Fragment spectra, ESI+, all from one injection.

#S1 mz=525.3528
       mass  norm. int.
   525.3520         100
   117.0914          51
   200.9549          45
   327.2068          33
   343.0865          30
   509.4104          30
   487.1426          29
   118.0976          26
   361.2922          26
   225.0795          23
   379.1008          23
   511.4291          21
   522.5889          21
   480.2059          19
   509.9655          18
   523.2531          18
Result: Ion formula probably C31H50NaO5+. This ion alone may not settle the call. Much of the strong signal is not assigned to this ion. tR 407 s.

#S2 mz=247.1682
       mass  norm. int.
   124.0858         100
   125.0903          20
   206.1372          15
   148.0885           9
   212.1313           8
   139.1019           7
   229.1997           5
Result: Ion formula probably C12H19N6+. A better scan would help confirm this. tR 416 s.
Assigned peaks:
m/z 124.0858 C6H10N3+

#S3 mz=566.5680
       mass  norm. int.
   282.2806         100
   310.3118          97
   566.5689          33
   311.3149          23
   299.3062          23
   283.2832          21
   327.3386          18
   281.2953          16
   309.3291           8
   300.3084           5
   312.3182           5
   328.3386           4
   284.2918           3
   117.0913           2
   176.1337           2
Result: Ion formula C36H73N2O2+; adduct and structure open. What was isolated is the M+1 isotope of that ion. tR 545 s.

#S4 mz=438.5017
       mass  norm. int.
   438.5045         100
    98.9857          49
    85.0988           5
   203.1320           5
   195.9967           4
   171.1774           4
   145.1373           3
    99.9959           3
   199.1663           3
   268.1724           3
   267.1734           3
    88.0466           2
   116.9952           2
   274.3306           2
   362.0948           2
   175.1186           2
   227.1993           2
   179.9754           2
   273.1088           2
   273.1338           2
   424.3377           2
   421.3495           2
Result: Reads as inorganic or metal-containing ion. tR 559 s.

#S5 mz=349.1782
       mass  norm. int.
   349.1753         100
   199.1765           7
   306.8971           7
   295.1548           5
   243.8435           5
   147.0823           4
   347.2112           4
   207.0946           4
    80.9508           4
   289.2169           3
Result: Ion formula probably C21H26NaO3+. This ion alone may not settle the call. tR 370 s.

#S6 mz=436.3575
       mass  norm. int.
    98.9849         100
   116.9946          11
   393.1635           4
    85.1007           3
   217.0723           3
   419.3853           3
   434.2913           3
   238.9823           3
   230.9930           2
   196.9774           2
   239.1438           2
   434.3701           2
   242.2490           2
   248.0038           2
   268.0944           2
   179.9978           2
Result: Ion formula probably C23H51NO4P+. A better scan would help confirm this. tR 474 s.
Assigned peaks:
m/z 98.9849 H4O4P+

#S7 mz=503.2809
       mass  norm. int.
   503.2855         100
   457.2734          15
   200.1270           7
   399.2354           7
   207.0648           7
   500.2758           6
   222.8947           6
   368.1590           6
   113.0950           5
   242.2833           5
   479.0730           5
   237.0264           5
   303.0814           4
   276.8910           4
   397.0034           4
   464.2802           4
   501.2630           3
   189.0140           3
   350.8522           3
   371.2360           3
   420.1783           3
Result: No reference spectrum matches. Formula: undetermined. Losses from the precursor: CH2O2 to 457.2734, C5H8O4 to 371.2360. tR 321 s.

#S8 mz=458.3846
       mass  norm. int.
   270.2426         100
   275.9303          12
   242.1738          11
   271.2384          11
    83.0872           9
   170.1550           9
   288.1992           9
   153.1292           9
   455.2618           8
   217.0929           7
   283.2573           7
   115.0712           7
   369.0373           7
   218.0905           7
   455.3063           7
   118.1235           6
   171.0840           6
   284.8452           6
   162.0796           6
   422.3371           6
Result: Ion formula probably C26H52NO5+. tR 412 s.
Assigned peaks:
m/z 242.1738 C13H24NO3+
m/z 270.2426 C16H32NO2+

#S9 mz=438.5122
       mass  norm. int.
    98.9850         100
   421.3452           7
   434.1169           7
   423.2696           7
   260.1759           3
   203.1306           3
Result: Reads as inorganic or metal-containing ion. A better scan would help confirm this. tR 565 s.

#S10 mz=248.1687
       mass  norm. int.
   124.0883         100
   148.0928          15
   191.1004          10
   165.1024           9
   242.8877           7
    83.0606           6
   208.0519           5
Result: Ion formula probably C12H19N6+. What was isolated is the M+1 isotope of that ion. tR 446 s.

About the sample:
MS platform: maXis
Study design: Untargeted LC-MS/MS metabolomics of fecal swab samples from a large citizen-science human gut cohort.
Sample: run type: blank
Data set: AmericanGut3K dataset
